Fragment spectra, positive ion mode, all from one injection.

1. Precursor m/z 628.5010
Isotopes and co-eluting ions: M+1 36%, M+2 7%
89.0604	999	C4H9O2+
133.0863	924	C6H13O3+
177.1125	252	C8H17O4+
149.1177	196	C7H17O3+
96.9647	76
107.0708	69	C4H11O3+
288.9228	57
87.0448	55	C4H7O2+
69.0707	53	C5H9+
313.2741	48	C19H37O3+
121.1230	43
87.0812	42	C5H11O+
71.0863	41	C5H11+
85.1020	41	C6H13+
355.2845	36
57.0708	36
61.0656	33
109.1018	29
123.1174	26
221.1391	24
90.9774	23
130.0865	23
83.0862	22
131.0707	21
97.1019	21
593.5154	21
Call: Likely formula C32H66O10 ([M+NH4]+, ion C32H70NO10+). Class: Organooxygen compounds. Confidence 0.82. It comes off at 3.8 min. Collision energy 27.5.
Candidates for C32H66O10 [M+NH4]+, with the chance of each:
CCCCCCCCCCCCCCOCCOCCOCCOCCOCCOCCOCCOCCOCCO 0.46
something else 0.54

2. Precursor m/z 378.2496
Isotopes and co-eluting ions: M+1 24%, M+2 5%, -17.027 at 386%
185.0813	999	C9H13O4+
129.0187	834	C5H5O4+
245.1389	130	C12H21O5+ (piece *C(O)(CC(=O)OCCCC)C(=O)OCCCC)
157.0133	83	C6H5O5+
164.9210	76
89.0605	74	C4H9O2+
96.9634	53
57.0708	49	C4H9+ (piece *CCCC)
259.1544	46	C13H23O5+
71.0864	35
147.0293	34
230.2481	31
255.2320	27
189.0756	24
133.0863	21
85.1019	21
231.2513	21
88.0996	20
224.8763	20
Call: Likely Tributyl citrate, CCCCOC(=O)CC(O)(CC(=O)OCCCC)C(=O)OCCCC (C18H32O7, [M+NH4]+). Class: Carboxylic acids and derivatives. Confidence 0.72. It comes off at 3.8 min. Collision energy 27.5.
Candidates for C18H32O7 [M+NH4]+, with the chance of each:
Tributyl citrate, CCCCOC(=O)CC(O)(CC(=O)OCCCC)C(=O)OCCCC 0.72
tris(2-methylpropyl) 2-hydroxypropane-1,2,3-tricarboxylate, CC(C)COC(=O)CC(O)(CC(=O)OCC(C)C)C(=O)OCC(C)C 0.05
dibutyl 2-(1-butylperoxyethenyl)-2-hydroxybutanedioate, C=C(OOCCCC)C(O)(CC(=O)OCCCC)C(=O)OCCCC 0.03
something else 0.20

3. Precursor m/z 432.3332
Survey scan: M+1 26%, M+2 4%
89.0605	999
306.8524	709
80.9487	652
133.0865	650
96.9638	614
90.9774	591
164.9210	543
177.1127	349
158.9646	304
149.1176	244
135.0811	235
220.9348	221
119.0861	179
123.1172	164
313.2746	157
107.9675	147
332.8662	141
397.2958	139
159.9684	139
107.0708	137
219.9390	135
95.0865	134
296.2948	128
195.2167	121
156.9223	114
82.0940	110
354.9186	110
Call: Best ion formula, uncertain: C23H46NO6+. This spectrum alone may not be enough to confirm it. Much of the strong signal is not assigned to this ion. It comes off at 3.9 min. Collision energy 27.5.

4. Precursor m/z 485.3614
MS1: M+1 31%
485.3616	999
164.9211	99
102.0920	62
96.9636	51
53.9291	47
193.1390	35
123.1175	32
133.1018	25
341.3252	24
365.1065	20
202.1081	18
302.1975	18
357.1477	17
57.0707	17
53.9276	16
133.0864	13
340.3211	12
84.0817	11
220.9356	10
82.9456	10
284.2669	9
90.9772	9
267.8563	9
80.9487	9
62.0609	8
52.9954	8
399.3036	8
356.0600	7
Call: By mass alone: 133.1018 C10H13+, 133.0864 C6H13O3+, 123.1175 C9H15+, 102.0920 C5H12NO+. It comes off at 3.9 min. Collision energy 27.5.

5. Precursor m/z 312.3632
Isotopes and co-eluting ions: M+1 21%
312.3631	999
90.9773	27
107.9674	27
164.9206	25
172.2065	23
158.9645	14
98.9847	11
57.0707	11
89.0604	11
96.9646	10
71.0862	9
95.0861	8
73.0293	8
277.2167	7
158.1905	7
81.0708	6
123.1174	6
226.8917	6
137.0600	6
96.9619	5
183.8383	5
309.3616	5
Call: By mass alone: 172.2065 C11H26N+, 158.1905 C10H24N+, 95.0861 C7H11+, 89.0604 C4H9O2+, 71.0862 C5H11+. Commonly read as 89.0604 (polyethylene glycol unit), though other structures fit. It comes off at 3.9 min. Collision energy 27.5.

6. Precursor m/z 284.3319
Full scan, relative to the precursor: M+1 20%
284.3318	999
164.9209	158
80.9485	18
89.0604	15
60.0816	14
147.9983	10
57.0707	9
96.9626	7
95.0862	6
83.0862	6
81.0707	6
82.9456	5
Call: Best ion formula, uncertain: C19H42N+. This spectrum alone may not be enough to confirm it. It comes off at 3.9 min. Collision energy 27.5.

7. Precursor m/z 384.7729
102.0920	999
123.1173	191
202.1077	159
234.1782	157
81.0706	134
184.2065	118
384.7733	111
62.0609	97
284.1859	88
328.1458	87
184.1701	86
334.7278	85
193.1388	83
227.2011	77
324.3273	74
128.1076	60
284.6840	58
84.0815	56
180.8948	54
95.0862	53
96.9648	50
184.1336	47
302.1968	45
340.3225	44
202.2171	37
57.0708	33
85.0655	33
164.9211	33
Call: By mass alone: 128.1076 C7H14NO+, 123.1173 C9H15+, 102.0920 C5H12NO+, 95.0862 C7H11+, 84.0815 C5H10N+, 81.0706 C6H9+. The spectrum may be mixed. It comes off at 3.9 min. Collision energy 27.5.

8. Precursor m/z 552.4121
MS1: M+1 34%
135.1172	999	C10H15+
133.0863	527	C6H13O3+
89.0604	421	C4H9O2+
191.1799	235	C14H23+
121.1017	189	C9H13+
107.0862	184	C8H11+
65.9266	179
239.1495	160	C10H23O6+
177.1127	152	C8H17O4+
195.1232	145	C8H19O5+
83.0863	138	C6H11+
149.1329	126	C11H17+
95.0861	121	C7H11+
283.1756	99	C12H27O7+
109.1018	95	C8H13+
151.0970	87	C6H15O4+
149.1176	69	C7H17O3+
69.0706	64	C5H9+
153.1279	63	C10H17O+
96.9646	58
107.0709	56	C4H11O3+
209.1905	55	C14H25O+
93.0705	40	C7H9+
327.2021	40
97.1017	40
57.0709	38
81.0706	35
123.1174	30
Call: Best ion formula, uncertain: C28H58NO9+. Confidence 0.64. It comes off at 3.8 min. Collision energy 27.5.

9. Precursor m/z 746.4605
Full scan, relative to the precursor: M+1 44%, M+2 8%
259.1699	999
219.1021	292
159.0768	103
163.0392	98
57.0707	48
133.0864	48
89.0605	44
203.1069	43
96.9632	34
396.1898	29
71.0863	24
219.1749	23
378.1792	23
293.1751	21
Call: By mass alone: 159.0768 C6H11N2O3+. Candidate ion formulas, none certain: C40H64N3O10+, score 0.27. It comes off at 4.0 min. Collision energy 27.5.

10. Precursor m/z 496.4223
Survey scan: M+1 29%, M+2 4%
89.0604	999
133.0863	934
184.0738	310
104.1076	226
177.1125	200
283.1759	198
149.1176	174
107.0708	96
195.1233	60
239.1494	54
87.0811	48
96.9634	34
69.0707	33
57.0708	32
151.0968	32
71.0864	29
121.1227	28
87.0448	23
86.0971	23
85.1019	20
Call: By mass alone: 149.1176 C7H17O3+, 133.0863 C6H13O3+, 107.0708 C4H11O3+, 104.1076 C5H14NO+, 89.0604 C4H9O2+. Commonly read as 133.0863 (polyethylene glycol unit), 104.1076 (choline), 89.0604 (polyethylene glycol unit), though other structures fit. It comes off at 3.9 min. Collision energy 27.5.

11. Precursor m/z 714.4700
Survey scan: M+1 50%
307.1295	999	C15H19N2O5+
159.0768	484	C6H11N2O3+
473.1931	322	C24H29N2O8+
325.1401	127	C15H21N2O6+
363.1923	103	C19H27N2O5+
455.1826	101
141.0663	69	C6H9N2O2+
219.1747	41	C15H23O+ (piece *Cc1cc(C(C)(C)C)c(O)c(C(C)(C)C)c1)
107.0491	22
380.1955	21
176.1200	20
Call: Likely Antioxidant 697, CC(C)(C)c1cc(CCC(=O)OCCNC(=O)C(=O)NCCOC(=O)CCc2cc(C(C)(C)C)c(O)c(C(C)(C)C)c2)cc(C(C)(C)C)c1O (C40H60N2O8, [M+NH4]+). Class: Carboxylic acids and derivatives. Confidence 0.84. It comes off at 4.0 min. Collision energy 27.5.
Candidates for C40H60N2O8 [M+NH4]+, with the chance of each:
Antioxidant 697, CC(C)(C)c1cc(CCC(=O)OCCNC(=O)C(=O)NCCOC(=O)CCc2cc(C(C)(C)C)c(O)c(C(C)(C)C)c2)cc(C(C)(C)C)c1O 0.84
something else 0.16

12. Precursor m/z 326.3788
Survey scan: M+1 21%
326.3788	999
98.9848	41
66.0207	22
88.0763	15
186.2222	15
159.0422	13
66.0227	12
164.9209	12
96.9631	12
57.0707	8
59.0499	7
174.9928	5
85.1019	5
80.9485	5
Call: Best ion formula, uncertain: C22H48N+. It comes off at 3.9 min. Collision energy 27.5.

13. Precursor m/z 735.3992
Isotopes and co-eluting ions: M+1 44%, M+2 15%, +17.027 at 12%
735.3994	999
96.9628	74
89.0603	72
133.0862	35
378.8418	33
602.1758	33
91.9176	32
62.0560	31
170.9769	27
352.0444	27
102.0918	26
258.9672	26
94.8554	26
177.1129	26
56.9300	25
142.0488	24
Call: Best ion formula, uncertain: C40H60KN2O8+. This ion alone may not settle the call. It comes off at 4.0 min. Collision energy 27.5.

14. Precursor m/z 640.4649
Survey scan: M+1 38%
135.1172	999	C10H15+
89.0604	651	C4H9O2+
133.0863	647	C6H13O3+
216.1237	338	C10H18NO4+
191.1799	264	C14H23+
107.0862	238	C8H11+
121.1017	232	C9H13+
123.1174	190	C9H15+
177.1125	182	C8H17O4+
83.0863	158	C6H11+
84.0815	141
195.1232	120	C8H19O5+
202.1082	114	C9H16NO4+
239.1493	109	C10H23O6+
159.0773	108
93.0706	91	C7H9+
69.0707	91	C5H9+
149.1330	89	C11H17+
109.1018	89	C8H13+
149.1177	87	C7H17O3+
176.1202	82
95.0863	81	C7H11+
284.6841	74
57.0708	73	C4H9+
300.8964	65
232.1826	60
283.1762	57	C12H27O7+
96.9628	56
Call: Best ion formula, uncertain: C32H66NO11+. This spectrum alone may not be enough to confirm it. Confidence 0.79. It comes off at 3.9 min. Collision energy 27.5.

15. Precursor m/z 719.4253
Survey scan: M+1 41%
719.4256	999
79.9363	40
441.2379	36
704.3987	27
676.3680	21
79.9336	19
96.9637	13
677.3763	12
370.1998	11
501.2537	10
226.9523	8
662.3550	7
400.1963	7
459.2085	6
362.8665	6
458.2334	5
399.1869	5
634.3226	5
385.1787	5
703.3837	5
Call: Best ion formula, uncertain: C40H60N2NaO8+. This ion alone may not settle the call. It comes off at 3.9 min. Collision energy 27.5.

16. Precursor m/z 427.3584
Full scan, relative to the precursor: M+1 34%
165.0915	999	C10H13O2+
143.0819	343
324.3271	246
69.0707	234	C5H9+
83.0863	144	C6H11+
144.0853	139
81.0706	138	C6H9+
205.1231	132	C13H17O2+
164.9209	121
216.1234	111
191.1068	99	C12H15O2+
123.1175	98	C9H15+
95.0862	92	C7H11+
97.1019	92	C7H13+
177.0916	87	C11H13O2+
96.9640	76
163.1122	76	C11H15O+
57.0708	75	C4H9+
202.1079	67
71.0863	65	C5H11+
203.1072	63	C13H15O2+
111.1174	61	C8H15+
222.8798	59
80.9486	57
85.1018	54	C6H13+
382.3153	54
126.0554	53
109.1017	51	C8H13+
Call: Best ion formula, uncertain: C29H47O2+. Confidence 0.51. It comes off at 3.9 min. Collision energy 27.5.
Candidates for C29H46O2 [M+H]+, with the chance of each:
CC(C)=CCCC(C)CCCC(C)=CCCC1(C)CCc2c(C)c(O)c(C)c(C)c2O1 (in silico) 0.13
something else 0.87

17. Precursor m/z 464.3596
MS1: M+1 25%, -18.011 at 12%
135.1172	999	C10H15+
292.3004	624
89.0604	493
133.0863	490
428.3663	350
239.1493	298	C10H23O6+
191.1798	286	C14H23+
95.0862	281	C7H11+
310.3108	278	C20H40NO+
165.0914	247	C10H13O2+
121.1018	218	C9H13+
195.1233	190	C8H19O5+
171.1385	184	C10H19O2+
83.0864	175	C6H11+
153.1278	171	C10H17O+
151.0970	164	C6H15O4+
149.1329	164	C11H17+
107.0860	153	C8H11+
109.1020	148	C8H13+
164.0837	132	C10H12O2+•
57.0708	118	C4H9+
164.9209	107
149.1177	106	C7H17O3+
446.3041	91
107.0709	90	C4H11O3+
96.9649	77
123.1173	73	C9H15+
177.1125	72
Call: Best ion formula, uncertain: C24H50NO7+. This spectrum alone may not be enough to confirm it. Confidence 0.81. It comes off at 4.0 min. Collision energy 27.5.

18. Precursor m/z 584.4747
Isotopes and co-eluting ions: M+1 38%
89.0604	999	C4H9O2+
133.0864	896	C6H13O3+
176.1200	252	C12H16O+•
177.1127	225	C8H17O4+
149.1177	181	C7H17O3+
159.0768	144
107.0710	102	C4H11O3+
164.9211	83
96.9653	68
87.0812	67	C5H11O+
87.0448	63	C4H7O2+
57.0707	52	C4H9+
102.0920	46
121.1226	45
340.3220	45
216.1234	39
380.1945	38
96.9619	36
145.0498	33
71.0863	32
371.2293	31
69.0708	29
130.0865	29
123.1174	28
61.0657	27
159.0826	27
85.1019	25
81.0705	25
Call: Likely formula C30H62O9 ([M+NH4]+, ion C30H66NO9+). Class: Organooxygen compounds. Confidence 0.86. It comes off at 4.0 min. Collision energy 27.5.
Candidates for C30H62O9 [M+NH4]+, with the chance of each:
CCCCCCCCCCCCCCOCCOCCOCCOCCOCCOCCOCCOCCO 0.48
something else 0.52

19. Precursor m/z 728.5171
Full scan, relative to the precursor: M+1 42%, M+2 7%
135.1172	999	C10H15+
89.0604	611	C4H9O2+
133.0864	571	C6H13O3+
107.0861	220	C8H11+
121.1017	187	C9H13+
191.1799	180	C14H23+
177.1128	173	C8H17O4+
149.1175	160	C7H17O3+
83.0863	128	C6H11+
149.1329	122	C11H17+
96.9623	90
239.1495	75	C10H23O6+
93.0706	63	C7H9+
96.9658	61
95.0862	57	C7H11+
307.1294	57
69.0707	56	C5H9+
195.1234	55	C8H19O5+
159.0768	51
283.1767	50	C12H27O7+
327.2003	45
109.1019	44	C8H13+
57.0708	42	C4H9+
105.0705	41	C8H9+
473.1929	40
259.1704	38
107.0708	35
87.0449	34
Call: Best ion formula, uncertain: C36H74NO13+. This spectrum alone may not be enough to confirm it. Confidence 0.81. It comes off at 3.9 min. Collision energy 27.5.
Candidates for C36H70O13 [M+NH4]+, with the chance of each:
CCCCCCCCCC(=O)OCCOCCOCCOCCOCCOCCOCCOCCOCCOCCOC(=O)CCCCC 0.12
CCCCC(CC)C(=O)OCCOCCOCCOCCOCCOCCOCCOCCOCCOCCOC(=O)C(CC)CCCC 0.08
CCCCCCCC(=O)OCCOCCOCCOCCOCCOCCOCCOCCOCCOCCOC(=O)C(CC)CCCC 0.04
something else 0.76

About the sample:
Organism: Homo sapiens
Mass spectrometer: Thermo Q Exactive Orbitrap
Sample: extract: acetonitrile phase (polar lipids); clinical group: healthy; material: adipose tissue; chromatography: Reversed phase; Thermo Accucore C18 (150 x 2.1mm,2.6um); extraction phase: ACN; sample source: Gluteal WAT
Study: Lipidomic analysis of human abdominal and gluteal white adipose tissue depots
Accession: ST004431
